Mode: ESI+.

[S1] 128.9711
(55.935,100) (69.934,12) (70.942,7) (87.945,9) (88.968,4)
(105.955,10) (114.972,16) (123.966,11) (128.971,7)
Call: Reads as inorganic or metal-containing ion. tR 32 s.

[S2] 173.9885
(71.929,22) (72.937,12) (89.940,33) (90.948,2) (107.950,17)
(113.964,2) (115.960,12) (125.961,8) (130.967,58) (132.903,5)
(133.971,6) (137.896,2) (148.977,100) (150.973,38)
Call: Reads as inorganic or metal-containing ion. tR 33 s.

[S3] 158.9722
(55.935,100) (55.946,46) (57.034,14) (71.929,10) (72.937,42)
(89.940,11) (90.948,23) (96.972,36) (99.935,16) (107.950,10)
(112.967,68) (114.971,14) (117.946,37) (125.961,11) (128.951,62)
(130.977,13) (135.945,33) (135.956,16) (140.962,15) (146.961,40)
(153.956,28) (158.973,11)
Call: Reads as inorganic or metal-containing ion. tR 65 s.

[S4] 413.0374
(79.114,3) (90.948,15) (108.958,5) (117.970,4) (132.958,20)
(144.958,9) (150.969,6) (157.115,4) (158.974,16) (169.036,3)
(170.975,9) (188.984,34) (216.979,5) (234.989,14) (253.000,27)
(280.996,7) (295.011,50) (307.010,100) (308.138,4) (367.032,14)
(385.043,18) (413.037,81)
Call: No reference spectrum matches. Ranked ion formulas (unconfirmed): C11H20NaO11P2+, score 0.23. Mass differences fit CO to 385.043, CH2O2 to 367.032. tR 79 s.

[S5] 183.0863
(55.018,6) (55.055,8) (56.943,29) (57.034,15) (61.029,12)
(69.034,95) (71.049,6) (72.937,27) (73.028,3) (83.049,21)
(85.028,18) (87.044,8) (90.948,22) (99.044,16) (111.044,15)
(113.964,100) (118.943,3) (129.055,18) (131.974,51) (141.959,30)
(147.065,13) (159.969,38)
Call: Ion formula C6H15O6+; adduct and structure open. Some main peaks are unassigned, so the spectrum may be mixed. tR 83 s.

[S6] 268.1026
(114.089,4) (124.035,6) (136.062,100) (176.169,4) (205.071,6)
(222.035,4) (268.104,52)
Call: Ion formula C9H18NO8+; adduct and structure open. This scan alone may not settle the call. Some main peaks are unassigned, so the spectrum may be mixed. tR 89 s.

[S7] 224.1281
(60.982,5) (75.075,6) (93.070,34)[C7H9+] (99.048,6) (165.054,12)[C9H9O3+]
(200.972,9) (224.128,100)[C12H18NO3+ precursor]
Call: Ion formula probably C12H18NO3+. tR 134 s.

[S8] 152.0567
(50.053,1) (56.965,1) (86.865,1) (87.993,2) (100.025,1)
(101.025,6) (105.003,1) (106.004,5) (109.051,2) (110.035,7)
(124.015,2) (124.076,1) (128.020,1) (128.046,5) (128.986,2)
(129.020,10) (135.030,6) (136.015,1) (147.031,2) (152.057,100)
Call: Ion formula C5H6N5O+; adduct and structure open. tR 253 s.

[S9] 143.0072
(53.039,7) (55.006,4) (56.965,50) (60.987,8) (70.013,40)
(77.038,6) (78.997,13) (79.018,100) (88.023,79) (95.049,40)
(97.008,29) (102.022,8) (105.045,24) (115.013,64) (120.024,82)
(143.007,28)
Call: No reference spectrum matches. No formula scored well. Mass differences fit CO to 115.013. tR 406 s.

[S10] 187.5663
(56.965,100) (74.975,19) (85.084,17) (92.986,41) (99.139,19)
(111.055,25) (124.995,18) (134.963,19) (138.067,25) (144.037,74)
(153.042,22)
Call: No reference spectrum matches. No formula scored well. tR 419 s.

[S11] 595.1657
(121.028,12)[C7H5O2+] (207.029,7)[C10H7O5+] (294.052,20)[C17H10O5+•] (295.060,30)[C17H11O5+] (307.059,21)
(321.074,9) (325.072,22)[C18H13O6+] (337.072,7)[C19H13O6+] (379.080,7) (409.092,12)
(427.103,9)[C22H19O9+] (439.102,10) (457.113,76)[C23H21O10+] (475.126,10) (481.111,12)
(511.120,22) (523.126,12) (541.132,24) (555.069,6) (559.142,27)
(577.155,60)[C27H29O14+] (595.167,100)[C27H31O15+ precursor]
Call: Ion formula C27H31O15+; adduct and structure open. tR 459 s.

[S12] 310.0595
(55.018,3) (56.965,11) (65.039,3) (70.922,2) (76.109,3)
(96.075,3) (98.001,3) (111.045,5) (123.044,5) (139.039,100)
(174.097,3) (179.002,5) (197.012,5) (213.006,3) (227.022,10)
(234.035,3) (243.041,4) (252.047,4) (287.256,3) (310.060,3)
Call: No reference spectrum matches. No formula scored well. By mass alone: 139.039 C7H7O3+, 123.044 C7H7O2+. tR 476 s.

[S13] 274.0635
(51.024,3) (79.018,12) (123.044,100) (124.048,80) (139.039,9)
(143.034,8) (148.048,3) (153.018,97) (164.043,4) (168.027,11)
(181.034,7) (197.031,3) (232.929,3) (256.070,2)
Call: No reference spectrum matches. No formula scored well. By mass alone: 79.018 C5H3O+. tR 741 s.

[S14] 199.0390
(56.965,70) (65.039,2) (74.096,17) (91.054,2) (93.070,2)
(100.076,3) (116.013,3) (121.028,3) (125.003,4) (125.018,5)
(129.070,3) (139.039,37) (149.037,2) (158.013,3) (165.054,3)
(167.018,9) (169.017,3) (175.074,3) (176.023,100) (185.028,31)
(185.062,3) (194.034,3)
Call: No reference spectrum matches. No formula scored well. tR 786 s.

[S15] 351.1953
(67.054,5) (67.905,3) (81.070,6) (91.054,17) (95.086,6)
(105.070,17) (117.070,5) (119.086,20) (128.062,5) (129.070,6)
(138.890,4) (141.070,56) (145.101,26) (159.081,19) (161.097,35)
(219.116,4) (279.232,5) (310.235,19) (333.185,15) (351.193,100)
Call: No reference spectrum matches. No formula scored well. Mass differences fit H2O to 333.185. By mass alone: 141.070 C11H9+, 129.070 C10H9+, 119.086 C9H11+, 117.070 C9H9+, 105.070 C8H9+, 95.086 C7H11+, 91.054 C7H7+, 81.070 C6H9+, 67.054 C5H7+. Possible markers: 91.054 (benzyl or tropylium). tR 1029 s.

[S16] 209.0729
(79.054,8)[C6H7+] (91.054,27)[C7H7+] (93.070,7)[C7H9+] (105.070,83)[C8H9+] (107.086,6)[C8H11+]
(117.070,32)[C9H9+] (117.960,49) (118.078,9) (118.967,31) (119.086,94)[C9H11+]
(131.085,13)[C10H11+] (135.970,32) (141.070,6)[C11H9+] (142.078,8) (145.065,21)[C10H9O+]
(145.101,49)[C11H13+] (155.085,9)[C12H11+] (173.096,8)[C12H13O+] (181.078,8)[C11H14Cl+] (185.997,9)
(191.062,42)[C12H12Cl+] (209.073,100)[C12H14ClO+ precursor]
Call: Ion formula probably C12H14ClO+. tR 1050 s.

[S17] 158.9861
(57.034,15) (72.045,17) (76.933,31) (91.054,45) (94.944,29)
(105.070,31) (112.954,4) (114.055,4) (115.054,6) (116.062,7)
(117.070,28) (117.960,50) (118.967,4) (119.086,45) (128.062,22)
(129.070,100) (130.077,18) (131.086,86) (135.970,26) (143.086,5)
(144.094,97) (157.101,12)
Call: Reads as inorganic or metal-containing ion. This scan alone may not settle the call. tR 1101 s.

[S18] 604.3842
(87.044,20)[C4H7O2+] (121.065,42)[C8H9O+] (161.096,23)[C11H13O+] (163.076,22)[C10H11O2+] (177.127,100)[C12H17O+ from *Cc1cc(C)c(O)c(C(C)(C)C)c1]
(207.102,46)[C12H15O3+] (219.138,13)[C14H19O2+ from *C(=O)CCc1cc(C)c(O)c(C(C)(C)C)c1] (256.880,4) (263.164,75)[C16H23O3+ from *CCOC(=O)CCc1cc(C)c(O)c(C(C)(C)C)c1] (326.166,2)
(475.234,17)[C26H35O8+] (480.289,2) (531.293,11) (604.384,76)[C34H54NO8+ precursor]
Call: Likely Cc1cc(CCC(=O)OCCOCCOCCOC(=O)CCc2cc(C)c(O)c(C(C)(C)C)c2)cc(C(C)(C)C)c1O (C34H50O8, [M+NH4]+). Likely class: Benzene and substituted derivatives. tR 1119 s.
Ranked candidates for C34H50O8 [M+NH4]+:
  Cc1cc(CCC(=O)OCCOCCOCCOC(=O)CCc2cc(C)c(O)c(C(C)(C)C)c2)cc(C(C)(C)C)c1O: 0.83
  other: 0.17

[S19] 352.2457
(52.059,5) (81.019,48)[CH5O4+] (165.113,53)[C7H17O4+] (173.947,8) (180.100,28)[C8H15NNaO2+]
(194.115,100)[C9H17NNaO2+] (210.110,14)[C9H17NNaO3+] (319.952,8)
Call: Likely formula C18H35NO4 ([M+Na]+, ion C18H35NNaO4+). This scan alone may not settle the call. tR 1128 s.
Ranked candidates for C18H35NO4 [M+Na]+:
  CCCCCCCCC1OOC(CCCCCCCC(N)=O)O1 (in silico): 0.14
  other: 0.86

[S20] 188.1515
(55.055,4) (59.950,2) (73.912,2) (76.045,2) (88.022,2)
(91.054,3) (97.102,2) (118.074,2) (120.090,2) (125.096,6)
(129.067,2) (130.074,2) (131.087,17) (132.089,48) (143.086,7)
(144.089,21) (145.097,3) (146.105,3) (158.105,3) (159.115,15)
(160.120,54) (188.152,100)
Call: Ion formula C14H19+; adduct and structure open. What was isolated is the M+1 isotope of that ion. tR 1130 s.

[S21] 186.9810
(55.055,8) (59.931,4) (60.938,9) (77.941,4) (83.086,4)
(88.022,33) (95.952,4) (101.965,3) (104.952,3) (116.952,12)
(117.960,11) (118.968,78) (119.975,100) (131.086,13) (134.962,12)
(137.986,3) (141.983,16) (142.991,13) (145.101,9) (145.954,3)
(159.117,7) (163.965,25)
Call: Reads as inorganic or metal-containing ion. tR 1142 s.

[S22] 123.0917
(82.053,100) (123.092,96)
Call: Likely formula C7H10N2 ([M+H]+, ion C7H11N2+). This scan alone may not settle the call. tR 1147 s.

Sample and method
Mass spectrometer: Thermo Q-Exactive Focus
Preparation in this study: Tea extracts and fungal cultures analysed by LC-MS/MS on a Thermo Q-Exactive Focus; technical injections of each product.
Run type: pooled QC
Dataset: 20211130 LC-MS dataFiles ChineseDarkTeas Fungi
Keywords: Chinese dark teas, fungi
